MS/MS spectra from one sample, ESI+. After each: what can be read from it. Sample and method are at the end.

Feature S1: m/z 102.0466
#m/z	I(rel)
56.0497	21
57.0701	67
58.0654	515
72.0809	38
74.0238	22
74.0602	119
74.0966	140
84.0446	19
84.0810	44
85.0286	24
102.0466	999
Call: Unassigned. It comes off at 11.5 min.

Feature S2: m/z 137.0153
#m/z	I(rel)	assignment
91.0544	45
102.0466	654	C8H6+•
119.0494	70
129.0449	184
137.0155	999	C8H6Cl+ precursor
Call: Tentative composition C8H6Cl+. (p = 0.50). It comes off at 11.4 min.

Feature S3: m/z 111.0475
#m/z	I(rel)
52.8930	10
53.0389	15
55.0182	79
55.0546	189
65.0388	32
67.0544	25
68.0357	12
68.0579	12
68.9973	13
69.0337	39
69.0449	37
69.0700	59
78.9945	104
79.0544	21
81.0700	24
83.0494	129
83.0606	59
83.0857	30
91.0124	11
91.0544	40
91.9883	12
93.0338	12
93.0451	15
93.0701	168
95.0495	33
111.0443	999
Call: Not annotated. It comes off at 11.7 min.

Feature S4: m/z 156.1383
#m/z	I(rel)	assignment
58.0654	999	C3H8N+ (loss of C6H10O)
69.0700	50	C5H9+ (loss of C4H9NO)
72.0445	118	C3H6NO+ (loss of C6H12)
83.0494	105	C5H7O+ (loss of C4H11N)
95.0856	37
97.0650	32
109.9672	73
110.0604	32
110.0714	49
118.0653	377
119.0732	507
128.1072	355	C7H14NO+ (loss of C2H4)
138.0374	30
138.0916	68
139.0756	42
156.1386	683	C9H18NO+ precursor
Call: Tentative composition C9H18NO+. (p = 0.88). It comes off at 11.7 min.
Chance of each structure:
  0.36 Triacetonamine, CC1(C)CC(=O)CC(C)(C)N1 as [M+H]+
  0.03 1-(1,1-dimethylpiperidin-1-ium-4-yl)ethanone, CC(=O)C1CC[N+](C)(C)CC1 as [M]+
  0.03 N-cyclopropyl-3-methylpentanamide, CCC(C)CC(=O)NC1CC1 as [M+H]+
  0.03 2-[(dimethylamino)methyl]cyclohexan-1-one, CN(C)CC1CCCCC1=O as [M+H]+
  0.55 something else

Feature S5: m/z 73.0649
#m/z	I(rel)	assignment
53.0389	37
55.0546	999	C4H7+ (loss of H2O)
58.0416	35
73.0649	808	C4H9O+ precursor
Call: Likely formula C4H8O ([M+H]+, ion C4H9O+). (p = 0.95). It comes off at 11.7 min.
Chance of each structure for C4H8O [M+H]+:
  0.47 Butanone, CCC(C)=O
  0.11 2-methylpropanal, CC(C)C=O
  0.42 something else

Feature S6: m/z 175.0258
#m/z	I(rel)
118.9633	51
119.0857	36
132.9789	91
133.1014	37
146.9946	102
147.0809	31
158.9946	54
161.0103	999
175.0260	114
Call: Reads as calcium adduct ion (CaC3H12O4Na+). (p = 0.62). It comes off at 11.7 min.

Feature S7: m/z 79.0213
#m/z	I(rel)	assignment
61.0109	209	C2H5S+ (loss of H2O)
62.0187	51
62.9902	22
63.9979	606
79.0213	999	C2H7OS+ precursor
Call: Best structure, with high confidence: Dimethyl sulfoxide, C[S+](C)[O-] (C2H6OS, [M+H]+). (p = 0.90). It comes off at 11.7 min.
Chance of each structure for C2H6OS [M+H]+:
  0.90 Dimethyl sulfoxide, C[S+](C)[O-]
  0.10 something else

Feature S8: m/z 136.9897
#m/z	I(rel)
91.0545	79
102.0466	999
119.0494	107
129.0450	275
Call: Unknown. It comes off at 11.5 min.

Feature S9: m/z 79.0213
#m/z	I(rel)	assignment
61.0109	219	C2H5S+ (loss of H2O)
62.0187	53
62.9901	23
63.9979	639
79.0213	999	C2H7OS+ precursor
Call: Best structure, with high confidence: Dimethyl sulfoxide, C[S+](C)[O-] (C2H6OS, [M+H]+). (p = 0.90). It comes off at 11.5 min.
Chance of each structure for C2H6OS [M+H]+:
  0.90 Dimethyl sulfoxide, C[S+](C)[O-]
  0.10 something else

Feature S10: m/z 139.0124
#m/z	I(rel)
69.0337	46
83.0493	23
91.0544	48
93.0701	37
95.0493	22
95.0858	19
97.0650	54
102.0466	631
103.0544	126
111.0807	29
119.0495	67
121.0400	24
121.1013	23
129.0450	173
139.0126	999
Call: Unknown. It comes off at 11.5 min.

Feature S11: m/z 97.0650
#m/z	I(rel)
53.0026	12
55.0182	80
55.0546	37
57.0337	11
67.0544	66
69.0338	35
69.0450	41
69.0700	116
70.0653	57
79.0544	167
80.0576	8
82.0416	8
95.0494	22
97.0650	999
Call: Neutral losses: H2O to 79.0544, CO to 69.0700, CH2O to 67.0544, C3H6 to 55.0182. Low-mass fragments fit 95.0494 C6H7O+, 79.0544 C6H7+, 69.0700 C5H9+, 69.0450 C3H5N2+, 69.0338 C4H5O+, 67.0544 C5H7+, 57.0337 C3H5O+, 55.0546 C4H7+, 55.0182 C3H3O+. It comes off at 11.7 min.

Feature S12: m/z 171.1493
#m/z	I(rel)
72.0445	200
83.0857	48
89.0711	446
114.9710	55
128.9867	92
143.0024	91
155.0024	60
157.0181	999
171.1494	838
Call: Tentative composition C9H19N2O+. It comes off at 11.4 min.

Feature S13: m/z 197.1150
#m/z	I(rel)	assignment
81.0313	42	C3H6NaO+
107.0857	16
126.0011	13
133.1017	19
134.9563	16
135.1170	27
137.0963	21	C9H13O+ (loss of H5NaO2)
139.0732	396	C6H12NaO2+ (loss of C3H6O)
141.0547	13
150.9513	26
151.1121	21
179.1070	70
197.1154	999	C9H18NaO3+ precursor
Call: Likely formula C9H18O3 ([M+Na]+, ion C9H18NaO3+). (p = 0.89). It comes off at 11.7 min.

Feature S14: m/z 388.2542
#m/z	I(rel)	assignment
87.0443	36
89.0599	999	C4H9O2+
133.0862	619	C6H13O3+
177.1124	107	C8H17O4+
Call: Tentatively Octaethylene glycol, OCCOCCOCCOCCOCCOCCOCCOCCO (C16H34O9, [M+NH4]+). Likely class: Organooxygen compounds. (p = 0.69). It comes off at 11.6 min.
Chance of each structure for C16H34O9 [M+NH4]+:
  0.69 Octaethylene glycol, OCCOCCOCCOCCOCCOCCOCCOCCO
  0.31 something else

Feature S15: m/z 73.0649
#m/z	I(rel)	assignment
53.0389	32
55.0545	999	C4H7+ (loss of H2O)
58.0417	36
73.0649	571	C4H9O+ precursor
Call: Likely formula C4H8O ([M+H]+, ion C4H9O+). (p = 0.95). It comes off at 11.5 min.
Chance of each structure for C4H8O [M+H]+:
  0.47 Butanone, CCC(C)=O
  0.11 2-methylpropanal, CC(C)C=O
  0.42 something else

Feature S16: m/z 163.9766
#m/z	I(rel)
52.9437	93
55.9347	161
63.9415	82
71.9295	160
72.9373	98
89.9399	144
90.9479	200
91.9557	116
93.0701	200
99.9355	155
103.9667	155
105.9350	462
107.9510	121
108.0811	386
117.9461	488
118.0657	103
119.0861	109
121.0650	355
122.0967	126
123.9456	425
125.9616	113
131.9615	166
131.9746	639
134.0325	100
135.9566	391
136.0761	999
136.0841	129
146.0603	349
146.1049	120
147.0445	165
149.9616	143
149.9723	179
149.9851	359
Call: Likely inorganic or metal-containing ion. (p = 0.80). It comes off at 11.7 min.

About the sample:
Instrument: Q Exactive HF
Preparation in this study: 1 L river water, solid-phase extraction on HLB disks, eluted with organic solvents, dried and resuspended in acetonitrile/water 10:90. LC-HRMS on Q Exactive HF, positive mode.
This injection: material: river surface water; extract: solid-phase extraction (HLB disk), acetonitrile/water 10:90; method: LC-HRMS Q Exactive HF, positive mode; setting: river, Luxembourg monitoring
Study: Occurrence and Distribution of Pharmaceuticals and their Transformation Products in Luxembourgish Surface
